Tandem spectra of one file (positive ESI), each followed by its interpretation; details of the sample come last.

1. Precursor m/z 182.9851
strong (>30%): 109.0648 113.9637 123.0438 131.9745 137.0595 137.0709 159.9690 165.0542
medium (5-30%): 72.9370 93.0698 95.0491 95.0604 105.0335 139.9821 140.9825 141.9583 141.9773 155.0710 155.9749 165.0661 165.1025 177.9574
Likely inorganic or metal-containing ion. A better scan would help confirm this. (p = 0.78). tR 7.4 min.

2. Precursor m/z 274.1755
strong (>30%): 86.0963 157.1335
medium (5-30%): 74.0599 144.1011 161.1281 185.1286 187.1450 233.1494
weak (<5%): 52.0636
Ion C12H24N3O4+, likely [M+H]+ of C12H23N3O4; structure open. (p = 0.94). tR 7.4 min.
Candidates for C12H23N3O4 [M+H]+, with the chance of each: Ile-Ala-Ala, CCC(C)C(N)C(=O)NC(C)C(=O)NC(C)C(=O)O: 0.13 | Leu-Ala-Ala, CC(C)CC(N)C(=O)NC(C)C(=O)NC(C)C(=O)O: 0.07 | Ala-Ile-Ala, CCC(C)C(NC(=O)C(C)N)C(=O)NC(C)C(=O)O: 0.05 | Ala-Leu-Ala, CC(C)CC(NC(=O)C(C)N)C(=O)NC(C)C(=O)O: 0.03 | other: 0.72
Peaks: 233.1494 = C10H21N2O4+ (loss of C2H3N) | 185.1286 = C9H17N2O2+ (loss of C3H7NO2) | 161.1281 = C7H17N2O2+ | 157.1335 = C8H17N2O+ | 144.1011 = C7H14NO2+ | 86.0963 = C5H12N+ | 74.0599 = C3H8NO+

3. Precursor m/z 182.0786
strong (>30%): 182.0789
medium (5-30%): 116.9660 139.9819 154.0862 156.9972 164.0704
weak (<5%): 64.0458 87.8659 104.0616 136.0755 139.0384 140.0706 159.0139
Ion formula C7H13NNaO3+; adduct and structure open. This ion alone may not settle the call. tR 7.4 min.

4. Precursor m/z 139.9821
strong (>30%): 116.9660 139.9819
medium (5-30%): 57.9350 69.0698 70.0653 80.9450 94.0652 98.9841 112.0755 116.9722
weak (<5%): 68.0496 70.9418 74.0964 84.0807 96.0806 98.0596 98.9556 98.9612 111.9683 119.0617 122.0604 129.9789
Likely inorganic or metal-containing ion. A better scan would help confirm this. (p = 0.78). tR 7.6 min.

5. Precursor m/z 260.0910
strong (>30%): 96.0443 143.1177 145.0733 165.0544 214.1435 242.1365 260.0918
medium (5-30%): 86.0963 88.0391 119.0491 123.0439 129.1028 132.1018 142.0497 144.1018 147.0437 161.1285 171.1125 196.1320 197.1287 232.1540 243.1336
Tentative composition C14H14NO4+. This spectrum alone may not be enough to confirm it. tR 7.4 min.

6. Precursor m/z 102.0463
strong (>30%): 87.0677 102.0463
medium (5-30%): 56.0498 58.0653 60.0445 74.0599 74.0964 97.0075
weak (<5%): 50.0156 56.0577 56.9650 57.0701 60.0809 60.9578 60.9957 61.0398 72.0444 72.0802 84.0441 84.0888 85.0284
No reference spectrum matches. Formula: undetermined. tR 7.2 min.

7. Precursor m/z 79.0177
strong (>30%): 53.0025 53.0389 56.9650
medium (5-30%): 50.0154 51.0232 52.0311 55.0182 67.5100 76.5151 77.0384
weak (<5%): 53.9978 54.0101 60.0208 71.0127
Ion formula C5H3O+; adduct and structure open. Possibly formed in the source. tR 7.2 min.

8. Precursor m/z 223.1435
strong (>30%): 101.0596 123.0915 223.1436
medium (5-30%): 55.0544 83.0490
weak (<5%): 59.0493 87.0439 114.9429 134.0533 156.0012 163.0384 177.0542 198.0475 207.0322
Tentative composition C12H19N2O2+. (p = 0.84). tR 7.2 min.
Peaks: 223.1436 = C12H19N2O2+ precursor | 123.0915 = C7H11N2+ | 101.0596 = C5H9O2+ | 87.0439 = C4H7O2+ | 83.0490 = C5H7O+ | 55.0544 = C4H7+

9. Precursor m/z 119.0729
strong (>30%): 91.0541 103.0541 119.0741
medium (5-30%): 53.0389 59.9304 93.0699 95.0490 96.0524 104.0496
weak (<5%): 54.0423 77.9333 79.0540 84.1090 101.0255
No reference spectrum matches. Formula: undetermined. Low-mass fragments fit 104.0496 C7H6N+, 103.0541 C8H7+, 91.0541 C7H7+, 53.0389 C4H5+. tR 7.2 min.

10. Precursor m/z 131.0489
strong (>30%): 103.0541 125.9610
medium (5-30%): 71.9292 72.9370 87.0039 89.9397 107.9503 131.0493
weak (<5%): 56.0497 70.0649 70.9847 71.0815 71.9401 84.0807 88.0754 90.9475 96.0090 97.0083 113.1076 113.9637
[M+H-H2O]+ of C9H8O2; best candidate, uncertain: Cinnamic acid, O=C(O)C=Cc1ccccc1. tR 7.3 min.

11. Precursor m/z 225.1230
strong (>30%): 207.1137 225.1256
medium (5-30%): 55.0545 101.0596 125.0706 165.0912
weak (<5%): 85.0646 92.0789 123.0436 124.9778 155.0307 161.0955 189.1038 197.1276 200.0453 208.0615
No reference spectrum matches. Formula: undetermined. Neutral losses: H2O to 207.1137. Low-mass fragments fit 165.0912 C10H13O2+, 125.0706 C6H9N2O+, 101.0596 C5H9O2+, 55.0545 C4H7+. tR 7.5 min.

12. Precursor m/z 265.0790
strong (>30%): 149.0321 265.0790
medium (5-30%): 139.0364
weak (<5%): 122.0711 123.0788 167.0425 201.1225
Likely Thymidine, Cc1cn(C2CC(O)C(CO)O2)c(=O)[nH]c1=O (C10H14N2O5, [M+Na]+). (p = 0.76). tR 7.2 min.
Candidates for C10H14N2O5 [M+Na]+, with the chance of each: Thymidine, Cc1cn(C2CC(O)C(CO)O2)c(=O)[nH]c1=O: 0.76 | other: 0.24
Peaks: 265.0790 = C10H14N2NaO5+ precursor | 149.0321 = C5H6N2NaO2+ | 139.0364 = C5H8NaO3+

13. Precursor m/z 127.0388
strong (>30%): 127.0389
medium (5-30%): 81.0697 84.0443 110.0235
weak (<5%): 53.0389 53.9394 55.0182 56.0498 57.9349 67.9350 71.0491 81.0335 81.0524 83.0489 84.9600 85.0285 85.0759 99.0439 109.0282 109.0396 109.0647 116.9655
Ion formula C6H7O3+; adduct and structure open. tR 7.3 min.

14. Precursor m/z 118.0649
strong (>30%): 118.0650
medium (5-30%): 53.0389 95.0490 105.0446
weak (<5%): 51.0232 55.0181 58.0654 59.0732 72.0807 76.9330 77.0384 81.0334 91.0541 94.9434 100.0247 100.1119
Ion formula C8H8N+; adduct and structure open. tR 7.2 min.

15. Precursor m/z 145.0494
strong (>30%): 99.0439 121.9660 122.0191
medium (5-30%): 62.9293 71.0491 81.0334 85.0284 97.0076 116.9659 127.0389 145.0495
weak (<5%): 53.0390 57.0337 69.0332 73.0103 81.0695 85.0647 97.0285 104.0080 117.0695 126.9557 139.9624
Ion formula C6H9O4+; adduct and structure open. tR 7.3 min.

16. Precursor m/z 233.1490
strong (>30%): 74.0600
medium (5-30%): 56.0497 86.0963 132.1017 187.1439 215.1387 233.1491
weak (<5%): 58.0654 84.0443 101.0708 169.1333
Ion C10H21N2O4+, likely [M+H]+ of C10H20N2O4; structure open. Likely class: Carboxylic acids and derivatives. (p = 0.99). tR 7.6 min.
Candidates for C10H20N2O4 [M+H]+, with the chance of each: Threonylleucine, CC(C)CC(NC(=O)C(N)C(C)O)C(=O)O: 0.30 | Thr-Ile, CCC(C)C(NC(=O)C(N)C(C)O)C(=O)O: 0.10 | other: 0.60
Peaks: 233.1491 = C10H21N2O4+ precursor | 215.1387 = C10H19N2O3+ (loss of H2O) | 187.1439 = C9H19N2O2+ (loss of CH2O2) | 132.1017 = C6H14NO2+ | 86.0963 = C5H12N+ | 74.0600 = C3H8NO+ | 56.0497 = C3H6N+

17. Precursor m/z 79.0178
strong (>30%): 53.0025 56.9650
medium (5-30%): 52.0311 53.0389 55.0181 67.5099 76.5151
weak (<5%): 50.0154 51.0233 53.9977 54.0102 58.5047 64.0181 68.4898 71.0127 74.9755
Ion formula C5H3O+; adduct and structure open. Possibly formed in the source. tR 7.6 min.

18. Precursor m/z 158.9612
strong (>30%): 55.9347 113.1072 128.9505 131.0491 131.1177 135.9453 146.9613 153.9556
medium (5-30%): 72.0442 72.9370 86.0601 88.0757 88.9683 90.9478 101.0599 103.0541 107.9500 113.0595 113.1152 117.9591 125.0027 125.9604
Likely inorganic or metal-containing ion. (p = 0.80). tR 7.3 min.

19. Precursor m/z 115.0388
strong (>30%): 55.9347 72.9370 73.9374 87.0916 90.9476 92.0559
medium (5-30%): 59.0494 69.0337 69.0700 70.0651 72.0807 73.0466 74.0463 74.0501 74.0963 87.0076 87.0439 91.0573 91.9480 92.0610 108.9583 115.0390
Ion formula C5H7O3+; adduct and structure open. Possibly formed in the source. Some main peaks are unassigned, so the spectrum may be mixed. tR 7.4 min.

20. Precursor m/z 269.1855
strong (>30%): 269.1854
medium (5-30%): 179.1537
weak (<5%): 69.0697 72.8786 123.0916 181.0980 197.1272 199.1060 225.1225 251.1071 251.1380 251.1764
Tentative composition C14H25N2O3+. (p = 0.51). tR 7.6 min.
Peaks: 269.1854 = C14H25N2O3+ precursor | 225.1225 = C11H17N2O3+ (loss of C3H8) | 179.1537 = C11H19N2+ (loss of C3H6O3) | 123.0916 = C7H11N2+ | 69.0697 = C5H9+

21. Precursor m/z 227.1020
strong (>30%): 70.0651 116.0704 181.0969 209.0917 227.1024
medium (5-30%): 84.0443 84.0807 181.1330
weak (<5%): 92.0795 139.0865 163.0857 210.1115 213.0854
Tentatively Cyclo(Pro-Glu), O=C(O)CCC1NC(=O)C2CCCN2C1=O or a related isomer (C10H14N2O4, [M+H]+). (p = 0.59). tR 7.4 min.
Candidates for C10H14N2O4 [M+H]+, with the chance of each: Cyclo(Pro-Glu), O=C(O)CCC1NC(=O)C2CCCN2C1=O: 0.59 | CC(C(=O)O)N1CC(=O)N2CCCC2C1=O: 0.04 | other: 0.37
Peaks: 227.1024 = C10H15N2O4+ precursor | 209.0917 = C10H13N2O3+ (loss of H2O) | 181.0969 = C9H13N2O2+ (loss of CH2O2) | 116.0704 = C5H10NO2+ | 84.0807 = C5H10N+ | 84.0443 = C4H6NO+ | 70.0651 = C4H8N+

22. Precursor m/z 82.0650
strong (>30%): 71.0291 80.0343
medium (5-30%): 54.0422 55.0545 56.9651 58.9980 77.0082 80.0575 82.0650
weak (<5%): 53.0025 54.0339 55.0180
Ion formula C5H8N+; adduct and structure open. This ion alone may not settle the call. Some main peaks are unassigned, so the spectrum may be mixed. tR 7.2 min.

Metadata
Sample origin: Homo sapiens
Preparation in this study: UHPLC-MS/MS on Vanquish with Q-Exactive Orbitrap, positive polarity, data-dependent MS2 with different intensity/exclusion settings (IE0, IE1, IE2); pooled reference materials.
Sample: method: LC-MS/MS positive, data-dependent MS2 setting IE0; material: stool; extract: lyophilized; treatment: omnivore diet
Data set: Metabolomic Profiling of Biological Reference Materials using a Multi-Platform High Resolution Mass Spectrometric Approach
Keywords: Metabolomics, Biofluid
